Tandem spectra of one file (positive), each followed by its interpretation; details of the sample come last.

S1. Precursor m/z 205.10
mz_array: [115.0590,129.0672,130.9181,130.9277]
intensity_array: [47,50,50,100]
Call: Reads as inorganic or metal-containing ion. This scan alone may not settle the call. It comes off at 11.0 min.

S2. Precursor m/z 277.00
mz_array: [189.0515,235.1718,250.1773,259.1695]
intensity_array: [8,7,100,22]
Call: Reads as inorganic or metal-containing ion. This scan alone may not settle the call. It comes off at 11.0 min.

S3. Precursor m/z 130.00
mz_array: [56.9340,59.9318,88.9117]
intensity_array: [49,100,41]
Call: Reads as inorganic or metal-containing ion. This scan alone may not settle the call. It comes off at 11.0 min.

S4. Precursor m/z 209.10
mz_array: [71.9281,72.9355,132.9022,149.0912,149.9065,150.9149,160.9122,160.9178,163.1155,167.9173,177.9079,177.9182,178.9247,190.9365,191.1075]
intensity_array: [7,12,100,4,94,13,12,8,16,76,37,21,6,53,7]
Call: Reads as inorganic or metal-containing ion. It comes off at 11.0 min.

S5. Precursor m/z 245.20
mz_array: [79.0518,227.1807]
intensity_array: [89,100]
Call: Reads as inorganic or metal-containing ion. This scan alone may not settle the call. It comes off at 11.0 min.

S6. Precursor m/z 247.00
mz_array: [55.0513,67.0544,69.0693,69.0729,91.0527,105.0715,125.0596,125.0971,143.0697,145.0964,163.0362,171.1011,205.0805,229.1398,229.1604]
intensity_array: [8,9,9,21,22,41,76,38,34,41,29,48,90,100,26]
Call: Reads as inorganic or metal-containing ion. This scan alone may not settle the call. It comes off at 11.0 min.

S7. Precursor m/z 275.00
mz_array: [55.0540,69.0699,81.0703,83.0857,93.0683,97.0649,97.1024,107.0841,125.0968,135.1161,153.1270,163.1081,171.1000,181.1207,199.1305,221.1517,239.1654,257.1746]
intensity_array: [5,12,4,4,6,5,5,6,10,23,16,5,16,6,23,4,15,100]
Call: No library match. No formula scored well. Low-mass fragments fit 69.0699 C5H9+. It comes off at 11.0 min.

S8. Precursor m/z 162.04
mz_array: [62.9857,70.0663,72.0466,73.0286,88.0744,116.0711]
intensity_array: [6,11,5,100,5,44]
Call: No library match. No formula scored well. Low-mass fragments fit 73.0286 C3H5O2+. It comes off at 11.0 min.

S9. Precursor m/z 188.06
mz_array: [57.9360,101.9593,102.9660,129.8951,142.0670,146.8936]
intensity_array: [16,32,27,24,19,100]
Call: Reads as inorganic or metal-containing ion. It comes off at 11.0 min.

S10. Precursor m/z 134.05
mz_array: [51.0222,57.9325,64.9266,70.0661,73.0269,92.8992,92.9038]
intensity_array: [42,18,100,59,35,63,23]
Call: Reads as inorganic or metal-containing ion. This scan alone may not settle the call. It comes off at 11.0 min.

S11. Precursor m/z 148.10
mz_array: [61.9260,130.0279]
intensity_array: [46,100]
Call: Reads as inorganic or metal-containing ion. This scan alone may not settle the call. It comes off at 11.0 min.

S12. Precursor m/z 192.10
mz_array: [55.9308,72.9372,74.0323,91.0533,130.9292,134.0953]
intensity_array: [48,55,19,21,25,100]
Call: Reads as inorganic or metal-containing ion. This scan alone may not settle the call. It comes off at 11.0 min.

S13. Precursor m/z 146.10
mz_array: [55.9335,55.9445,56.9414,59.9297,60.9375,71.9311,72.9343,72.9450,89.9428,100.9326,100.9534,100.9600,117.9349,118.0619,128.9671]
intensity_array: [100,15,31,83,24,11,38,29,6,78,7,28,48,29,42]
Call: Reads as inorganic or metal-containing ion. It comes off at 11.0 min.

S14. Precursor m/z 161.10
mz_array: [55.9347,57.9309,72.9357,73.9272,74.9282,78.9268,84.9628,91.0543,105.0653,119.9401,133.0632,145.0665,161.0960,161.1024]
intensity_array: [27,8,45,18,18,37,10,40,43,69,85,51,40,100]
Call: Reads as inorganic or metal-containing ion. This scan alone may not settle the call. The spectrum may be mixed. It comes off at 11.0 min.

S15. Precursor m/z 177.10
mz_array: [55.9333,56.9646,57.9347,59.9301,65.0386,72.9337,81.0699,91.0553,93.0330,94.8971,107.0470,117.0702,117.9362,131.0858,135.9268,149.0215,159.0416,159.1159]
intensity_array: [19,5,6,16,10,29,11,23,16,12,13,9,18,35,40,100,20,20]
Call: Reads as inorganic or metal-containing ion. This scan alone may not settle the call. It comes off at 11.0 min.

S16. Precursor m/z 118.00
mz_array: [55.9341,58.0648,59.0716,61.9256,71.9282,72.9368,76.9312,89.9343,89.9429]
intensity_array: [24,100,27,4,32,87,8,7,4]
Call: Reads as inorganic or metal-containing ion. It comes off at 11.0 min.

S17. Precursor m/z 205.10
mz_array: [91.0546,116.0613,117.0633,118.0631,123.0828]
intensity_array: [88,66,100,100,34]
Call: Reads as inorganic or metal-containing ion. This scan alone may not settle the call. It comes off at 11.0 min.

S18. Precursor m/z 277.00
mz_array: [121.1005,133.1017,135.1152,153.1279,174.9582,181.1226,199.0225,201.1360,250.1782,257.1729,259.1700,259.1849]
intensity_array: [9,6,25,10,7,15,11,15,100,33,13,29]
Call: Reads as inorganic or metal-containing ion. This scan alone may not settle the call. It comes off at 11.0 min.

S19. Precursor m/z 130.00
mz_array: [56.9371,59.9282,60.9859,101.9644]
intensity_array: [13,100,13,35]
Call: Reads as inorganic or metal-containing ion. This scan alone may not settle the call. It comes off at 11.0 min.

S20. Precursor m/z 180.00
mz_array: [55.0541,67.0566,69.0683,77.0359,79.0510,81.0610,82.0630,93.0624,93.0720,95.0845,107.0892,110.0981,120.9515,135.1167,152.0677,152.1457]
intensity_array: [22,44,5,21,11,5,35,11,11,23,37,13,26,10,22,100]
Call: Reads as inorganic or metal-containing ion. This scan alone may not settle the call. It comes off at 11.0 min.

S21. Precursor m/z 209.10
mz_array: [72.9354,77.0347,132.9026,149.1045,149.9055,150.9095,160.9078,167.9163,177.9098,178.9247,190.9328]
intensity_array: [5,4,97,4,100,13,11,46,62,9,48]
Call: Reads as inorganic or metal-containing ion. It comes off at 11.0 min.

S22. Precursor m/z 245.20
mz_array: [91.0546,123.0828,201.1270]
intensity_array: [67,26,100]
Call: Reads as inorganic or metal-containing ion. This scan alone may not settle the call. It comes off at 11.0 min.

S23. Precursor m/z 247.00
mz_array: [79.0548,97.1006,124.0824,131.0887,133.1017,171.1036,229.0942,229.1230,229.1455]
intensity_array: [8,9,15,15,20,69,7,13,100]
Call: Reads as inorganic or metal-containing ion. This scan alone may not settle the call. It comes off at 11.0 min.

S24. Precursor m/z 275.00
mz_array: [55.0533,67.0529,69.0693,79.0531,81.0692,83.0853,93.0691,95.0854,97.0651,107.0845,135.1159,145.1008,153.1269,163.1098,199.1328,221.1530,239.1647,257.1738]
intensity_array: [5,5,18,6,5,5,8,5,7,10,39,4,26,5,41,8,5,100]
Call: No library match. No formula scored well. It comes off at 11.0 min.

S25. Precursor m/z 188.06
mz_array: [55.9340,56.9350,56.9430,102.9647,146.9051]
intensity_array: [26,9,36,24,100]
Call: Reads as inorganic or metal-containing ion. This scan alone may not settle the call. It comes off at 11.1 min.

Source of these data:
Organism: Mus musculus
Mass spectrometer: ABI Sciex 5600 TripleTOF
Treatment: none (chow diet)
Material: serum
Genotype: wild type
Run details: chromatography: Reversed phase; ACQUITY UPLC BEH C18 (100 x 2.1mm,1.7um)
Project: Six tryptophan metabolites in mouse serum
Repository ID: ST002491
